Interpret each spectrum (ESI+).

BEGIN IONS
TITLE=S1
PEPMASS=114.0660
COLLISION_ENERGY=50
44.0495 100 C2H6N+ loss of C2H2N2O
72.0808 16
114.0664 96 C4H8N3O+ (precursor)
END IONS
Likely Creatinine, CN1CC(=O)NC1=N (C4H7N3O, [M+H]+). Class: Carboxylic acids and derivatives. The spectrum may be mixed. Eluted at 16.9 min.
Ranked candidates for C4H7N3O [M+H]+: Creatinine, CN1CC(=O)NC1=N (86%); something else (14%)

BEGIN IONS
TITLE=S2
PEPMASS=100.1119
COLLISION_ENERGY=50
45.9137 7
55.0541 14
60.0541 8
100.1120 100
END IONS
Composition C6H14N+; not identified further. Eluted at 16.9 min.

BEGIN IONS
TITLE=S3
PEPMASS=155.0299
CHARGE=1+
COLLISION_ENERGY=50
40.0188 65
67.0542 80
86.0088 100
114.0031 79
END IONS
Probably not a sample metabolite as such: magnesium adduct ion, MgC4H7N2O3+. A better scan would help confirm this. Eluted at 16.9 min.

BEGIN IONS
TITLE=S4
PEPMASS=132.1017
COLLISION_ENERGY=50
44.0495 11 C2H6N+ loss of C4H8O2
47.0602 4
69.0699 10 C5H9+ loss of CH5NO2
86.0963 100 C5H12N+ loss of CH2O2
132.1017 5 C6H14NO2+ (precursor)
END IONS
Likely Leucine, CC(C)CC(N)C(=O)O or a close isomer (C6H13NO2, [M+H]+). Class: Carboxylic acids and derivatives. Eluted at 16.8 min.
Ranked candidates for C6H13NO2 [M+H]+: Leucine, CC(C)CC(N)C(=O)O (82%); something else (18%)

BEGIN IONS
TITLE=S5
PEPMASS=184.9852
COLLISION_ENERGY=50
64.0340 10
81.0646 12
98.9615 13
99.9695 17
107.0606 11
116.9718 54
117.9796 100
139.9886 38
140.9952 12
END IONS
Reads as inorganic or metal-containing ion. Eluted at 16.8 min.

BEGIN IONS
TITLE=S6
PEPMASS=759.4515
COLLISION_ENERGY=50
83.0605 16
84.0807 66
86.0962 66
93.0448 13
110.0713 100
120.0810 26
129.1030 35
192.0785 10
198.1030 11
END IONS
Formula: undetermined. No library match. The spectrum may be mixed. Eluted at 16.8 min.

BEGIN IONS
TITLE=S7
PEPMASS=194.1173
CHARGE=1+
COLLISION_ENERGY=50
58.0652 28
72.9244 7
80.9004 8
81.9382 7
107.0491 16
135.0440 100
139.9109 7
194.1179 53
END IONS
Neutral losses: C3H9N to 135.0440. Formula: undetermined. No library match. Eluted at 16.9 min.

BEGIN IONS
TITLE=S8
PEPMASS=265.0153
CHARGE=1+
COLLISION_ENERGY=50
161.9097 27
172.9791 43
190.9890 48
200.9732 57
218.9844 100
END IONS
Reads as inorganic or metal-containing ion. Eluted at 16.8 min.

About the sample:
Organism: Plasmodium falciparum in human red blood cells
Mass spectrometer: Thermo Orbitrap Exploris 240
Time: 8 h
Health: infected
Dose: 41 µM
Strain: PfD7-GFP
Material: red blood cells
Run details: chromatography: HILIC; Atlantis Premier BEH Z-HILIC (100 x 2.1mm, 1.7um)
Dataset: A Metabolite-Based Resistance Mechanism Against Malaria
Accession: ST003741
